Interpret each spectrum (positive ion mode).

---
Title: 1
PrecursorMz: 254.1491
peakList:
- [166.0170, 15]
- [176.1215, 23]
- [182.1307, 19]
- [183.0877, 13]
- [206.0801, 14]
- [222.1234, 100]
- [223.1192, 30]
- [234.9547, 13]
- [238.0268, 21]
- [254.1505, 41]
Precursor loses CH4O to 222.1234. Ranked ion formulas (unconfirmed): C12H20N3O3+, score 0.10. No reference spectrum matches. Observed at 2.5 min.

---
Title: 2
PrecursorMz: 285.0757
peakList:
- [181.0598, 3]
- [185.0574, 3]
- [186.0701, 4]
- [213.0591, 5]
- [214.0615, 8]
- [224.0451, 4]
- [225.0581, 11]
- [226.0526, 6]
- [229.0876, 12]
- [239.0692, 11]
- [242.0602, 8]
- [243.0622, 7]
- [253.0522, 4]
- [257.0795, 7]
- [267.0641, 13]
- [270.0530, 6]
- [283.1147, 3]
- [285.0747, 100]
The ion is C16H13O5+. Observed at 6.8 min.

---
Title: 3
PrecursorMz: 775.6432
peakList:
- [190.1181, 13]
- [237.0899, 16, "C16H13O2+"]
- [266.0707, 11]
- [267.0824, 15]
- [299.0598, 10]
- [333.1697, 14, "C19H25O5+"]
- [419.3500, 12, "C27H47O3+"]
- [426.2696, 11]
- [429.0970, 11]
- [437.3306, 13]
- [493.3861, 100, "C30H53O5+"]
- [494.3951, 32, "C30H54O5+•"]
- [495.3991, 13]
- [606.4167, 10]
- [666.4247, 12]
- [693.9910, 16]
- [772.6485, 13]
- [775.6533, 15]
Tentative composition C48H87O7+. Observed at 10.7 min.

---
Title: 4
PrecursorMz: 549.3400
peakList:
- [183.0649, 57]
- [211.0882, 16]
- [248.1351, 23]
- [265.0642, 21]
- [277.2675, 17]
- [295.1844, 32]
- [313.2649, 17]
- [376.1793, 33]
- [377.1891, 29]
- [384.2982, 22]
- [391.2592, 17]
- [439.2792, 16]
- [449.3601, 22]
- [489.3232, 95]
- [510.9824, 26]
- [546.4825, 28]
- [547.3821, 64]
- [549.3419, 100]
Tentative composition C29H50NaO8+. Some main peaks are unassigned, so the spectrum may be mixed. Observed at 9.1 min.

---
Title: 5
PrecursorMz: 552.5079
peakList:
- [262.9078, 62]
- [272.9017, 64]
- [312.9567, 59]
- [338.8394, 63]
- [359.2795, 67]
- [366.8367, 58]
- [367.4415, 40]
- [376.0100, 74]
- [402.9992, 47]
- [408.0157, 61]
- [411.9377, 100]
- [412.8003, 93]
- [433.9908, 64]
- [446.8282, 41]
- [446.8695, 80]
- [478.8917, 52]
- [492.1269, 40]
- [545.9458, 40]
Reads as inorganic or metal-containing ion. Observed at 13.1 min.

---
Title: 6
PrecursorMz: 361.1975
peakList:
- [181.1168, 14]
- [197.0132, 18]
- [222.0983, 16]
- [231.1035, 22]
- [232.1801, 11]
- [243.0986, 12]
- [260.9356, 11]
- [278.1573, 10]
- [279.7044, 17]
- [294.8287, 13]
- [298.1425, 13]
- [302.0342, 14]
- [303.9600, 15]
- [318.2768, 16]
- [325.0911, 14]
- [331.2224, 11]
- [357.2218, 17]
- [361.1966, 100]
Tentative composition C19H30NaO5+. Another ion of the same compound would help confirm this. Some main peaks are unassigned, so the spectrum may be mixed. Observed at 4.9 min.

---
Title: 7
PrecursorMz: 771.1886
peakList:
- [177.0547, 97, "C10H9O3+"]
- [178.0529, 19]
- [287.0533, 100, "C13H12NaO6+"]
- [297.0705, 9]
- [298.2054, 8]
- [317.0705, 14, "C9H17O12+"]
- [402.1204, 9]
- [408.1720, 8]
- [423.2477, 10]
- [431.0617, 13, "C20H15O11+"]
- [440.1133, 11]
- [575.1284, 8, "C32H24NaO9+"]
- [614.1354, 8]
- [614.2849, 8]
- [635.1490, 8, "C34H28NaO11+"]
- [702.7358, 10]
- [702.8643, 10]
- [763.3568, 9]
Tentative composition C38H36NaO16+. Observed at 5.1 min.

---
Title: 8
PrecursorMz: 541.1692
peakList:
- [183.1216, 6]
- [240.1069, 6]
- [302.0305, 6]
- [315.0458, 18, "C14H12NaO7+"]
- [317.0556, 7]
- [331.0804, 100, "C17H15O7+"]
- [332.0802, 17]
- [333.0941, 8, "C15H18NaO7+"]
- [341.2502, 7]
- [365.2178, 6]
- [387.2676, 6]
- [425.1812, 6]
- [440.1657, 8]
- [457.6813, 6]
- [467.2687, 6]
- [489.4876, 6]
- [505.2417, 6]
- [539.2740, 7]
Tentative composition C26H30NaO11+. This scan alone may not settle the call. Observed at 5.0 min.

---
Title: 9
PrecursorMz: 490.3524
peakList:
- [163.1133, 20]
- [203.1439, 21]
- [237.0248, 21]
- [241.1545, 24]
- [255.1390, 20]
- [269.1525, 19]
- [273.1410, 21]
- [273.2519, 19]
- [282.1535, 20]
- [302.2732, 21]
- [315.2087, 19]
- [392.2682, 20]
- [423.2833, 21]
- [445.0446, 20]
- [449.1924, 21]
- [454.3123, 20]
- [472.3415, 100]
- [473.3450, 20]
Tentative composition C29H48NO5+. Observed at 5.4 min.

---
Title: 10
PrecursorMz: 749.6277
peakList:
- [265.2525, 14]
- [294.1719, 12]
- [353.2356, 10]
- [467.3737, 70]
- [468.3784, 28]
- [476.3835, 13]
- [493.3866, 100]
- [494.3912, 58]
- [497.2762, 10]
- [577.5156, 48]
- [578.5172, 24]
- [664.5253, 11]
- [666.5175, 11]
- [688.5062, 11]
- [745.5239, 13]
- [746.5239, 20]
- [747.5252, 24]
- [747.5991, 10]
Tentative composition C46H85O7+. Observed at 10.6 min.

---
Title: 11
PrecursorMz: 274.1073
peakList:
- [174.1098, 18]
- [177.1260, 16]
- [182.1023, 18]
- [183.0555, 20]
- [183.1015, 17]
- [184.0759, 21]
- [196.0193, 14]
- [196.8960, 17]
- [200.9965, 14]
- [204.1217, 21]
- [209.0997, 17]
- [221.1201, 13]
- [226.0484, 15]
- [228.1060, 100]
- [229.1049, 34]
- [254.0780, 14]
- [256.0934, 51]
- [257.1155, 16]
Tentative composition C15H16NO4+. This scan alone may not settle the call. Some main peaks are unassigned, so the spectrum may be mixed. Observed at 2.8 min.

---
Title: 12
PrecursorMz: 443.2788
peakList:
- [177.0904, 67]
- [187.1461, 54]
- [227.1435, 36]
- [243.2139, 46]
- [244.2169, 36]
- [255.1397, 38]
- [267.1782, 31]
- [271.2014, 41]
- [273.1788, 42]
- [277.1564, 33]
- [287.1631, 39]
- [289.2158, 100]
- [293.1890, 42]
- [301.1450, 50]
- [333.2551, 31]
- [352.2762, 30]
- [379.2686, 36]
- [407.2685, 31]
The ion is C27H39O5+. Observed at 4.3 min.

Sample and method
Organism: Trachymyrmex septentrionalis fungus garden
Instrument: maXis
Run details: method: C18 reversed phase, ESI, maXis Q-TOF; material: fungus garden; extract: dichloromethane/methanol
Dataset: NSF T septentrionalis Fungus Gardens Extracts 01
